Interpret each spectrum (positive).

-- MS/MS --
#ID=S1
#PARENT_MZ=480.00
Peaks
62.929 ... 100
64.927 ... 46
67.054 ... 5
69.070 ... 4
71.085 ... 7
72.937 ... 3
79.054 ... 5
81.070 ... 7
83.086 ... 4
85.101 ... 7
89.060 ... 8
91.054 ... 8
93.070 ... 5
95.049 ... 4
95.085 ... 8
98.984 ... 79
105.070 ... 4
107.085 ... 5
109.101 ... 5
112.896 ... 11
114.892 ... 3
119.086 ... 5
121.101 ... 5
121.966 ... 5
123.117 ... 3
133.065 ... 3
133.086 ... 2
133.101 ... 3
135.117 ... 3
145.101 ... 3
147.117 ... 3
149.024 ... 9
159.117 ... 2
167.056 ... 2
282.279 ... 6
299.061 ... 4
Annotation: Likely inorganic or metal-containing ion. This scan alone may not settle the call. It comes off at 1517 s.

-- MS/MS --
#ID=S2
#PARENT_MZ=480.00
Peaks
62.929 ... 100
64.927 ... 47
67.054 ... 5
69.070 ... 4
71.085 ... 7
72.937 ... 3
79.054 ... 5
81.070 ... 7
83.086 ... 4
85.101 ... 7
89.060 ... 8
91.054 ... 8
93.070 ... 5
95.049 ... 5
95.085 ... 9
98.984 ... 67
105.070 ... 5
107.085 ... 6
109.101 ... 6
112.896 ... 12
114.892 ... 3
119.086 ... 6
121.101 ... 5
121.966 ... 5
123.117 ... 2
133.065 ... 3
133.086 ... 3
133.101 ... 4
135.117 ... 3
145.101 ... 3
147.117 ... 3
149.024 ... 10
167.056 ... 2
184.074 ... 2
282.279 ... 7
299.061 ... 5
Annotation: Likely inorganic or metal-containing ion. This scan alone may not settle the call. It comes off at 1517 s.

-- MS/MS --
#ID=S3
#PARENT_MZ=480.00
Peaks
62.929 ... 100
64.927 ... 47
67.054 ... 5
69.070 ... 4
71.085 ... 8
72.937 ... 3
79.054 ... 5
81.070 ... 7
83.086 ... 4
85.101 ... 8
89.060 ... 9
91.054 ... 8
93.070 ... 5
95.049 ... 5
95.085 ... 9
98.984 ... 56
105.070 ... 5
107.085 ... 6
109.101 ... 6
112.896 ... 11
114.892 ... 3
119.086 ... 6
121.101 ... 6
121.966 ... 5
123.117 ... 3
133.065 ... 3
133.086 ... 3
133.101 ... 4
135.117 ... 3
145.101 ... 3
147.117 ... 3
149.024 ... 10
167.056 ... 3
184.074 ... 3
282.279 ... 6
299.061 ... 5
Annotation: Likely inorganic or metal-containing ion. This scan alone may not settle the call. It comes off at 1518 s.

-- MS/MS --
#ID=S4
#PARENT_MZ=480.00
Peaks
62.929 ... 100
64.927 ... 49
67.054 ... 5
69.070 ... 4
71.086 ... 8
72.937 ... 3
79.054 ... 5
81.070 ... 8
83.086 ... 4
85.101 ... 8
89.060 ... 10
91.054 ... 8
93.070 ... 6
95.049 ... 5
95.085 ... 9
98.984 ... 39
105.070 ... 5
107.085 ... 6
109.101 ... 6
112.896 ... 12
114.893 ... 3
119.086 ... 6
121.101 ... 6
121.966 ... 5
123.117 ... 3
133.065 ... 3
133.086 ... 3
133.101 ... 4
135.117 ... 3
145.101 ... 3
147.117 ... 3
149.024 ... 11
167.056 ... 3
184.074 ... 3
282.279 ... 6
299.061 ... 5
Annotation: Likely inorganic or metal-containing ion. This scan alone may not settle the call. It comes off at 1518 s.

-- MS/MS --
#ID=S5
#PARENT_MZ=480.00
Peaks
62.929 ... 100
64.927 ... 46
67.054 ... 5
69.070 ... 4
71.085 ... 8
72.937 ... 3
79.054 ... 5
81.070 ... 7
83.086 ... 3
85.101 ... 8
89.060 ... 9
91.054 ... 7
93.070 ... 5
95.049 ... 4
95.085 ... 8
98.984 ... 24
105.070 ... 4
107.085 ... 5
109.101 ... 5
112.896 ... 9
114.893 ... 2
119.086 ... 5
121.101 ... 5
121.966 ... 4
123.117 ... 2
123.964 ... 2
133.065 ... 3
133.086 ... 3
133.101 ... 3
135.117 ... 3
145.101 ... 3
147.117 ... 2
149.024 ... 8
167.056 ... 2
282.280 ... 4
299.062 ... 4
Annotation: Likely inorganic or metal-containing ion. This scan alone may not settle the call. It comes off at 1518 s.

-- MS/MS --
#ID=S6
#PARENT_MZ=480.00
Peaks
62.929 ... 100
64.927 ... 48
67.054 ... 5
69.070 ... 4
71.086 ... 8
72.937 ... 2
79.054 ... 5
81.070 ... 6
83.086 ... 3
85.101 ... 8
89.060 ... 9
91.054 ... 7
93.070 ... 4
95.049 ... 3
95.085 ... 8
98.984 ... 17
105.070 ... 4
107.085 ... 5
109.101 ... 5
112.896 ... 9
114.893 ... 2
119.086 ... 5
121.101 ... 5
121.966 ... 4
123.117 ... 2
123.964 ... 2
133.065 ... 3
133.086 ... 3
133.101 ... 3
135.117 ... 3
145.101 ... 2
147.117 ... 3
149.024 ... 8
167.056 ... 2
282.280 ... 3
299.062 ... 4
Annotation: Likely inorganic or metal-containing ion. This scan alone may not settle the call. It comes off at 1519 s.

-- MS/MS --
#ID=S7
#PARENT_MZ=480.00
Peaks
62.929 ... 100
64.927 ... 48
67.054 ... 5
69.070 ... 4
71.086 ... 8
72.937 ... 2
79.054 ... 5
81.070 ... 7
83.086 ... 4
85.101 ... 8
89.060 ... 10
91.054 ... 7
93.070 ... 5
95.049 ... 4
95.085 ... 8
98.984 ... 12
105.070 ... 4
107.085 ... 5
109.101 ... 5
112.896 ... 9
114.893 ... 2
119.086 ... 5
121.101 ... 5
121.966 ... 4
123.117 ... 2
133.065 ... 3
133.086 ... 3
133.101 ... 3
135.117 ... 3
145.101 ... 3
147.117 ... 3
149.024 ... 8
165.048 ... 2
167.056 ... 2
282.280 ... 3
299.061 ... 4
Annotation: Likely inorganic or metal-containing ion. This scan alone may not settle the call. It comes off at 1519 s.

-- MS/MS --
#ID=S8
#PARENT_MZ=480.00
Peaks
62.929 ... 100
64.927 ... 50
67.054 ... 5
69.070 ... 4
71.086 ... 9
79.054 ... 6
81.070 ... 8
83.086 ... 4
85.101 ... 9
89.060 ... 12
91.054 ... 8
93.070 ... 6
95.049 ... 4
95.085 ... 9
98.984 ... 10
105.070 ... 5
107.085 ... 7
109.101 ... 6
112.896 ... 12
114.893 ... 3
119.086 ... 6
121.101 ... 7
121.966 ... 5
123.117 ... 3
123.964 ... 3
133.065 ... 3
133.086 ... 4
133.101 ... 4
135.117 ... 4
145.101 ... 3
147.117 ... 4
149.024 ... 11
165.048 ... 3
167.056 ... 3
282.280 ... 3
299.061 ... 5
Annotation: Likely inorganic or metal-containing ion. This scan alone may not settle the call. It comes off at 1519 s.

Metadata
Species named by the depositors: Water
Method: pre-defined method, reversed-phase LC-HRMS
Material: drinking water passive sampler extract
MassIVE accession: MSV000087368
